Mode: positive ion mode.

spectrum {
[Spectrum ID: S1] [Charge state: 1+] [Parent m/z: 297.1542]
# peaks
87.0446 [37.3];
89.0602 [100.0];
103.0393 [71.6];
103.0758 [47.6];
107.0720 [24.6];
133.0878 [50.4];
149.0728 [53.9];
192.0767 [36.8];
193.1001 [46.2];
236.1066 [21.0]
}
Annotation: Tentative composition C12H25O8+. This scan alone may not settle the call. Elutes at 1.5 min.

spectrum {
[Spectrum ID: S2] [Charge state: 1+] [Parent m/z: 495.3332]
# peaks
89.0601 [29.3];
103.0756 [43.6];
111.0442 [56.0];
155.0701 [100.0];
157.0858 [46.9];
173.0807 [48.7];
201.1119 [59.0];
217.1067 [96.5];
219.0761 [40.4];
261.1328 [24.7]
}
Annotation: Low-mass fragments fit 89.0601 C4H9O2+. Commonly read as 89.0601 (polyethylene glycol unit), though other structures fit. Ranked ion formulas (unconfirmed): C28H47O7+ 0.44. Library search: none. Elutes at 4.3 min.

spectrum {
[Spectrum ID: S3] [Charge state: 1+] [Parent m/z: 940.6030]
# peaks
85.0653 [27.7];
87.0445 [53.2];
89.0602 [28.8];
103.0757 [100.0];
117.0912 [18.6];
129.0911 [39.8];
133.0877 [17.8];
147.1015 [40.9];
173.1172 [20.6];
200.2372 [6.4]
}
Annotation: Low-mass fragments fit 89.0602 C4H9O2+, 87.0445 C4H7O2+. Commonly read as 89.0602 (polyethylene glycol unit), though other structures fit. No formula scored well. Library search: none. Elutes at 4.3 min.

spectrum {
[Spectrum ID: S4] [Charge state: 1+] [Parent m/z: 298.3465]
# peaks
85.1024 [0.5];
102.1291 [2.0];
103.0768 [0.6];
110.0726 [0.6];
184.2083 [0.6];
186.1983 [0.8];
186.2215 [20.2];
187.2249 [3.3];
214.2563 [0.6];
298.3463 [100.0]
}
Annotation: Tentative composition C20H44N+. This scan alone may not settle the call. Elutes at 10.1 min.
Assigned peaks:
  186.2215 C12H28N+
  298.3463 precursor

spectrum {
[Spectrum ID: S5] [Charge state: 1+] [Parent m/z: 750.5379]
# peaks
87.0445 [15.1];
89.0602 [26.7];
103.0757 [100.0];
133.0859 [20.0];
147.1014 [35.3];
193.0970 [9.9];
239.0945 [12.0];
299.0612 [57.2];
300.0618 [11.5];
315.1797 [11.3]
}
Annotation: Low-mass fragments fit 89.0602 C4H9O2+, 87.0445 C4H7O2+. Commonly read as 89.0602 (polyethylene glycol unit), though other structures fit. No formula scored well. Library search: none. Elutes at 7.7 min.

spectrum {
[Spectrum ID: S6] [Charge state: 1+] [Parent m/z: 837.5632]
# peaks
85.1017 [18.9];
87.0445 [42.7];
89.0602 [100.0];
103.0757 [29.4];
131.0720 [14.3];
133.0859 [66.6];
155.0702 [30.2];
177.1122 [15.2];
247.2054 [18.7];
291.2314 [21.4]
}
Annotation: C43H81O15+; most likely C43H80O15 as [M+H]+. No structure assigned. Elutes at 6.6 min.
Chance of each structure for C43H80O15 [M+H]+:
  CCCCCCCCCc1ccc(OCCOCCOCCOCCOCCOCCOCCOCCOCCOCCOCCOCCOCCOCCO)cc1 0.46
  other 0.54
Assigned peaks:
  85.1017 C6H13+
  87.0445 C4H7O2+
  89.0602 C4H9O2+
  103.0757 C5H11O2+
  177.1122 C8H17O4+
  247.2054 C17H27O+
  291.2314 C19H31O2+

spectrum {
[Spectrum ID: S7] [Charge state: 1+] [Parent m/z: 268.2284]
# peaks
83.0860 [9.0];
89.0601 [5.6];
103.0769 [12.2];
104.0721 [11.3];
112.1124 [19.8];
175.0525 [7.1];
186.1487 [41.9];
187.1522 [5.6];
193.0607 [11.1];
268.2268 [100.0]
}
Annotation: Low-mass fragments fit 112.1124 C7H14N+, 89.0601 C4H9O2+, 83.0860 C6H11+. Ranked ion formulas (unconfirmed): C16H30NO2+ 0.37. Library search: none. Elutes at 3.1 min.

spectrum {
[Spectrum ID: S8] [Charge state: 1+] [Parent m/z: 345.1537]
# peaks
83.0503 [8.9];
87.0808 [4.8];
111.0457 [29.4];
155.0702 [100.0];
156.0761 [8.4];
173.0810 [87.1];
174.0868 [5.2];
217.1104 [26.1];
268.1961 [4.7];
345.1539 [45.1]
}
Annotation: Tentative composition C14H26NaO8+. Another ion of the same compound would help confirm this. Elutes at 0.1 min.
Assigned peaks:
  83.0503 C5H7O+
  87.0808 C5H11O+
  173.0810 C8H13O4+
  345.1539 precursor

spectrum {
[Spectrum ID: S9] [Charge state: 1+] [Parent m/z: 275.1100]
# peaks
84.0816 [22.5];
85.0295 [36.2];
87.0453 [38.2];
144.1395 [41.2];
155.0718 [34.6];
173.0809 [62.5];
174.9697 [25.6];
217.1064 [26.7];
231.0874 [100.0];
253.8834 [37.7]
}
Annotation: Low-mass fragments fit 87.0453 C4H7O2+, 85.0295 C4H5O2+. No formula scored well. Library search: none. Elutes at 0.7 min.

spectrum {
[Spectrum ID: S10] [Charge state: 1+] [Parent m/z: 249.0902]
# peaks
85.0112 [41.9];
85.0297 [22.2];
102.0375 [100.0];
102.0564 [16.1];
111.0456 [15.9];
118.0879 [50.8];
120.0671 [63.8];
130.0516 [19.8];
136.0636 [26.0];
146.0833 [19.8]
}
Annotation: No formula scored well. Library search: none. Elutes at 0.5 min.

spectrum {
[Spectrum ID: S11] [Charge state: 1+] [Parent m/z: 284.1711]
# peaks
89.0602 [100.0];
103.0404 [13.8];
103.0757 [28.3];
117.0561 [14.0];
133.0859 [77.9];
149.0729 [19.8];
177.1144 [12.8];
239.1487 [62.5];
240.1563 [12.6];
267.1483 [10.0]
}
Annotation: C11H26NO7+; most likely C11H22O7 as [M+NH4]+. No structure assigned. This scan alone may not settle the call. Elutes at 1.7 min.
Assigned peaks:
  89.0602 C4H9O2+
  103.0757 C5H11O2+
  239.1487 C10H23O6+ (CH3NO lost)

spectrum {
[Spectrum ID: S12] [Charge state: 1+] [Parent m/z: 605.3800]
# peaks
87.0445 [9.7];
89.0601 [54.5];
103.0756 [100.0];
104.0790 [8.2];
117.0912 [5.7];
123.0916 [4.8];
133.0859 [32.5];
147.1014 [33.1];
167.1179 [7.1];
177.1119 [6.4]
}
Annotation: Tentative composition C33H53N2O8+. Elutes at 3.9 min.
Assigned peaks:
  87.0445 C4H7O2+
  103.0756 C5H11O2+
  117.0912 C6H13O2+
  123.0916 C7H11N2+
  147.1014 C7H15O3+
  167.1179 C9H15N2O+

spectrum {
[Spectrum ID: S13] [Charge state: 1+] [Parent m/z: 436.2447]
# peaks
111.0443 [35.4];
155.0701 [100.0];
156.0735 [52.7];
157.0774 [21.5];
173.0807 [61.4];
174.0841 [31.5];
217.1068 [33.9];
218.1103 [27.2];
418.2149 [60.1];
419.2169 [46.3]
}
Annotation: No formula scored well. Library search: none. Elutes at 4.7 min.

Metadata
Organism or sample type: Homo sapiens
MS platform: Q Exactive
Preparation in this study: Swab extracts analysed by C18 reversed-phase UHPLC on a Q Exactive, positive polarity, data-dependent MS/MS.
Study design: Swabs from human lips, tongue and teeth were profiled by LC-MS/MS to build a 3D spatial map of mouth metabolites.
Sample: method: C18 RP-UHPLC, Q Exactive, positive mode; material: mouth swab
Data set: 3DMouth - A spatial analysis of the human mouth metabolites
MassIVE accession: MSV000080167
